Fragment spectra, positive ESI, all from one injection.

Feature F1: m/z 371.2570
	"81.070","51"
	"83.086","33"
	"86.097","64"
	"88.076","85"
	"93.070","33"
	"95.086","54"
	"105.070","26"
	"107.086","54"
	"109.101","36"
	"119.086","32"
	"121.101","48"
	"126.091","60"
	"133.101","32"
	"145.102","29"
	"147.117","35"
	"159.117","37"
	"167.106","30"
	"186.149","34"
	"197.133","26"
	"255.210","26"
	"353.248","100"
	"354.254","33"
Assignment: Formula candidates: C18H36N4O2P+ 0.48. Precursor loses H2O to 353.248. Low-mass fragments fit 159.117 C12H15+, 147.117 C11H15+, 145.102 C11H13+, 119.086 C9H11+, 109.101 C8H13+, 107.086 C8H11+, 105.070 C8H9+, 95.086 C7H11+, 93.070 C7H9+, 88.076 C4H10NO+, 86.097 C5H12N+, 83.086 C6H11+, 81.070 C6H9+. RT = 3.2 min

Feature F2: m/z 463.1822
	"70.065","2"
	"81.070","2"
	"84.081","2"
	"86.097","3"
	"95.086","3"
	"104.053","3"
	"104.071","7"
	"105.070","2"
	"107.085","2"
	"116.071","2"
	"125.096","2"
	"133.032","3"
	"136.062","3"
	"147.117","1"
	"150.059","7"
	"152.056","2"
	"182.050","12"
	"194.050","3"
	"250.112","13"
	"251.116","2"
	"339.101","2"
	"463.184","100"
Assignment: Best ion formula, uncertain: C24H28N2NaO6+. This scan alone may not settle the call. RT = 3.2 min.
Peak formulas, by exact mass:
- 463.184 C24H28N2NaO6+ precursor
- 152.056 C4H10NO5+
- 147.117 C11H15+
- 125.096 C8H13O+
- 116.071 C5H10NO2+
- 107.085 C8H11+
- 105.070 C8H9+
- 104.071 C4H10NO2+
- 95.086 C7H11+
- 86.097 C5H12N+
- 84.081 C5H10N+
- 81.070 C6H9+
- 70.065 C4H8N+

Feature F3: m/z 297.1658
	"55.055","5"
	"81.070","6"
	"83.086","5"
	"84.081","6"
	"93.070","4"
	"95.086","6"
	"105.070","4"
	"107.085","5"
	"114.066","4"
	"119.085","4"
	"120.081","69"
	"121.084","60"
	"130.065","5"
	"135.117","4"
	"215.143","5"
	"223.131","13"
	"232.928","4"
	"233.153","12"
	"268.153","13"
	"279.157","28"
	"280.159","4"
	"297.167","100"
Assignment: Precursor loses H2O to 279.157. Low-mass fragments fit 135.117 C10H15+, 119.085 C9H11+, 107.085 C8H11+, 105.070 C8H9+, 95.086 C7H11+, 93.070 C7H9+, 84.081 C5H10N+, 83.086 C6H11+, 81.070 C6H9+, 55.055 C4H7+. RT = 3.2 min

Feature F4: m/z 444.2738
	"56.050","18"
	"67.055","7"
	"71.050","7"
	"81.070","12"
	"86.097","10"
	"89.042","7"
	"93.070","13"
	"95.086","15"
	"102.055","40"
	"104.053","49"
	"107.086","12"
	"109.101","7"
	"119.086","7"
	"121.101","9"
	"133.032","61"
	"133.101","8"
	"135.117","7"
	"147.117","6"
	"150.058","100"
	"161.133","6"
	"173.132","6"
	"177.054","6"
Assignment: Low-mass fragments fit 173.132 C13H17+, 161.133 C12H17+, 147.117 C11H15+, 135.117 C10H15+, 119.086 C9H11+, 109.101 C8H13+, 107.086 C8H11+, 102.055 C4H8NO2+, 95.086 C7H11+, 93.070 C7H9+, 86.097 C5H12N+, 81.070 C6H9+, 71.050 C4H7O+, 67.055 C5H7+, 56.050 C3H6N+. RT = 3.2 min

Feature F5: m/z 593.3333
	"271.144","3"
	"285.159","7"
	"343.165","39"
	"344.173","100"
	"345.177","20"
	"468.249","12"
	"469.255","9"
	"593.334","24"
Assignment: C33H45N4O6+; most likely C33H44N4O6 as [M+H]+. No structure assigned. RT = 3.2 min.
Peak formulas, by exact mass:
- 593.334 C33H45N4O6+ precursor
- 468.249 C26H34N3O5+ (C7H11NO lost)
- 344.173 C19H24N2O4+•
- 343.165 C19H23N2O4+
- 285.159 C17H21N2O2+
Possible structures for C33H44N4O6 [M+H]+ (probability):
- CCC1=C(C)C(Cc2[nH]c(C=C3N=C(CC4NC(=O)C(C)C4CC)C(C)=C3CCC(=O)O)c(CCC(=O)O)c2C)NC1=O (in silico): 0.16
- something else: 0.84

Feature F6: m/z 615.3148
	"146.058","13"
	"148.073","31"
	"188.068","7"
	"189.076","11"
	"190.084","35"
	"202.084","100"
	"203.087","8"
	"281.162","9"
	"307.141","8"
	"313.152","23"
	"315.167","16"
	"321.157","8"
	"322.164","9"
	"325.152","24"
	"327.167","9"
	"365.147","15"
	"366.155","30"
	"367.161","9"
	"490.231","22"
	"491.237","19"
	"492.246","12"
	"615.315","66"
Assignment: Tentatively Urobilinogen, CCC1=C(C)C(Cc2[nH]c(Cc3[nH]c(CC4NC(=O)C(C)=C4CC)c(C)c3CCC(=O)O)c(CCC(=O)O)c2C)NC1=O (C33H44N4O6, [M+Na]+). RT = 3.2 min.
Peak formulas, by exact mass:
- 615.315 C33H44N4NaO6+ precursor
- 492.246 C26H35N3NaO5+ (C7H9NO lost)
- 491.237 C26H34N3NaO5+•
- 202.084 C10H13NNaO2+
- 190.084 C9H13NNaO2+
- 188.068 C9H11NNaO2+
- 148.073 C7H11NNaO+
- 146.058 C7H9NNaO+
Possible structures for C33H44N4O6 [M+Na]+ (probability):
- Urobilinogen, CCC1=C(C)C(Cc2[nH]c(Cc3[nH]c(CC4NC(=O)C(C)=C4CC)c(C)c3CCC(=O)O)c(CCC(=O)O)c2C)NC1=O: 0.64
- CCC1=C(C)C(Cc2[nH]c(Cc3[nH]c(CC4NC(=O)C(CC)=C4C)c(C)c3CCC(=O)O)c(CCC(=O)O)c2C)NC1=O: 0.04
- something else: 0.32

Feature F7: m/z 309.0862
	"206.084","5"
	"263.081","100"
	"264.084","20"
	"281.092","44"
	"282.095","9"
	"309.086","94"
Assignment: Likely Flazin, O=C(O)c1cc2c([nH]c3ccccc32)c(-c2ccc(CO)o2)n1 (C17H12N2O4, [M+H]+). RT = 3.2 min.
Peak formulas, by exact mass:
- 309.086 C17H13N2O4+ precursor
- 281.092 C16H13N2O3+ (CO lost)
- 263.081 C16H11N2O2+ (CH2O2 lost)
Possible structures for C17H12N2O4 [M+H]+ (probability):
- Flazin, O=C(O)c1cc2c([nH]c3ccccc32)c(-c2ccc(CO)o2)n1: 0.75
- something else: 0.25

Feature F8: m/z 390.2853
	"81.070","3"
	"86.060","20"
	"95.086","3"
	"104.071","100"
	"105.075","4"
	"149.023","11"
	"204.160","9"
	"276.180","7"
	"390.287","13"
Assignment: Formula candidates: C20H40NO6+ 0.57. Under C20H40NO6+: assigned ions: 276.180 C13H26NO5+, 204.160 C10H22NO3+, 149.023 C8H5O3+. RT = 3.3 min

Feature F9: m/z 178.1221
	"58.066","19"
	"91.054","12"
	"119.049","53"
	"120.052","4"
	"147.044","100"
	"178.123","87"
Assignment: C11H16NO+; most likely C11H16NO as [M]+. No structure assigned. RT = 3.3 min

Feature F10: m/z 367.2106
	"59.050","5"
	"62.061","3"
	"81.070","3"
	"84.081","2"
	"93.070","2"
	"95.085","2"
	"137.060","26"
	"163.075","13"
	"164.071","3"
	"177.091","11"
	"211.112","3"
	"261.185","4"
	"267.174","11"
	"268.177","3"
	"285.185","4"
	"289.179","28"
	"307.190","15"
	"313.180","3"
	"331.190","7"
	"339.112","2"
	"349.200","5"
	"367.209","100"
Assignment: C20H31O6+; most likely C20H30O6 as [M+H]+. No structure assigned. This scan alone may not settle the call. RT = 3.3 min.
Peak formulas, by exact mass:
- 367.209 C20H31O6+ precursor
- 349.200 C20H29O5+ (H2O lost)
- 331.190 C20H27O4+ (2 H2O lost)
- 313.180 C20H25O3+ (3 H2O lost)
- 307.190 C18H27O4+ (C2H4O2 lost)
- 289.179 C18H25O3+ (C2H6O3 lost)
- 285.185 C19H25O2+ (CH6O4 lost)
- 267.174 C19H23O+ (CH8O5 lost)
- 261.185 C17H25O2+ (C3H6O4 lost)
- 177.091 C11H13O2+ (C9H18O4 lost)
- 163.075 C10H11O2+
- 137.060 C8H9O2+
- 95.085 C7H11+
- 93.070 C7H9+
- 81.070 C6H9+
- 59.050 C3H7O+

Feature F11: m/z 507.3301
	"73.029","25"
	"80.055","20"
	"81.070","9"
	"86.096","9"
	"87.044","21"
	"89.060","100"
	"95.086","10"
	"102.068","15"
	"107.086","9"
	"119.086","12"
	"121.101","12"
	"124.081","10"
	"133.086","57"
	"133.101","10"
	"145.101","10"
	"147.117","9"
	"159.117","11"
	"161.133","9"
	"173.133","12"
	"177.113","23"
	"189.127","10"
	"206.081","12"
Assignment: C29H47O7+; most likely C29H46O7 as [M+H]+. No structure assigned. RT = 3.3 min.
Peak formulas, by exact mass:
- 189.127 C13H17O+
- 173.133 C13H17+
- 161.133 C12H17+
- 159.117 C12H15+
- 147.117 C11H15+
- 145.101 C11H13+
- 119.086 C9H11+
- 107.086 C8H11+
- 95.086 C7H11+
- 87.044 C4H7O2+
- 81.070 C6H9+
- 73.029 C3H5O2+

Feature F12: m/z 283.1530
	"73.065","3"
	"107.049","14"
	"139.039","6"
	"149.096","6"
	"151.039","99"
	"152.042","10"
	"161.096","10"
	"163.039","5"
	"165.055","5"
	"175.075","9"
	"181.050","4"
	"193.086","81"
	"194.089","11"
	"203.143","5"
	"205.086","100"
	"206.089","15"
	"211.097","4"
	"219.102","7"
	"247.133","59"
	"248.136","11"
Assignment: C15H23O5+; most likely C15H22O5 as [M+H]+. No structure assigned. RT = 3.3 min.
Peak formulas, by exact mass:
- 247.133 C15H19O3+ (2 H2O lost)
- 219.102 C13H15O3+ (C2H8O2 lost)
- 211.097 C11H15O4+ (C4H8O lost)
- 205.086 C12H13O3+ (C3H10O2 lost)
- 203.143 C14H19O+ (CH4O4 lost)
- 193.086 C11H13O3+ (C4H10O2 lost)
- 181.050 C9H9O4+ (C6H14O lost)
- 165.055 C9H9O3+ (C6H14O2 lost)
- 161.096 C11H13O+ (C4H10O4 lost)
- 151.039 C8H7O3+ (C7H16O2 lost)
- 149.096 C10H13O+ (C5H10O4 lost)
- 139.039 C7H7O3+ (C8H16O2 lost)
- 107.049 C7H7O+ (C8H16O4 lost)

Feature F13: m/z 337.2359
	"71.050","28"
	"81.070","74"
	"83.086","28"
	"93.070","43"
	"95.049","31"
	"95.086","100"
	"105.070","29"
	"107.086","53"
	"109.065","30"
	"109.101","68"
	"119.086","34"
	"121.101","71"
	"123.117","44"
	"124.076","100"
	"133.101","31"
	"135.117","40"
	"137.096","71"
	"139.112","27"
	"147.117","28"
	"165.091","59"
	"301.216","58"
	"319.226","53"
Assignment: Precursor loses H2O to 319.226, 2 H2O to 301.216. Low-mass fragments fit 147.117 C11H15+, 135.117 C10H15+, 123.117 C9H15+, 119.086 C9H11+, 109.101 C8H13+, 109.065 C7H9O+, 107.086 C8H11+, 105.070 C8H9+, 95.086 C7H11+, 95.049 C6H7O+, 93.070 C7H9+, 83.086 C6H11+, 81.070 C6H9+, 71.050 C4H7O+. RT = 3.3 min

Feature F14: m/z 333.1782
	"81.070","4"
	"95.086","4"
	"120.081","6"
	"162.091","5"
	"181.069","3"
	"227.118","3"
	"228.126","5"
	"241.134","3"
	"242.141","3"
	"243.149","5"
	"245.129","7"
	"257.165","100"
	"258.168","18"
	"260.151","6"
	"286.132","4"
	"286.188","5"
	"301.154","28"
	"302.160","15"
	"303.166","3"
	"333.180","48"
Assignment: Best ion formula, uncertain: C16H26N2NaO4+. The call may need more than this one scan. RT = 3.3 min.
Peak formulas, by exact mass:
- 333.180 C16H26N2NaO4+ precursor
- 302.160 C15H23N2NaO3+•
- 301.154 C15H22N2NaO3+ (CH4O lost)
- 257.165 C16H21N2O+ (H5NaO3 lost)
- 245.129 C14H17N2O2+ (C2H9NaO2 lost)
- 243.149 C15H19N2O+ (CH7NaO3 lost)
- 162.091 C10H12NO+ (C6H14NNaO3 lost)
- 120.081 C8H10N+

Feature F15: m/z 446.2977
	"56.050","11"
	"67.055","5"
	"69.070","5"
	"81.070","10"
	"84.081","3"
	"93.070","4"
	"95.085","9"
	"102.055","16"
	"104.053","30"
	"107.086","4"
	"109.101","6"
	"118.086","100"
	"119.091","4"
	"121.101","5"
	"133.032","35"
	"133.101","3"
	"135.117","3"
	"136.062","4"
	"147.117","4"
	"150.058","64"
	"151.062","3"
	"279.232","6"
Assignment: Low-mass fragments fit 118.086 C5H12NO2+, 109.101 C8H13+, 102.055 C4H8NO2+, 95.085 C7H11+, 81.070 C6H9+, 56.050 C3H6N+. RT = 3.3 min

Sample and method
Source: Mus musculus
Instrument: Q Exactive
Study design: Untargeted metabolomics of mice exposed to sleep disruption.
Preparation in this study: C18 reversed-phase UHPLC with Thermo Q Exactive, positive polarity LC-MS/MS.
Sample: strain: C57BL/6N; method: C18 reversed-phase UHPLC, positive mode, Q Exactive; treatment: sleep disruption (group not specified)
Study: ONR MouseStudy
Accession: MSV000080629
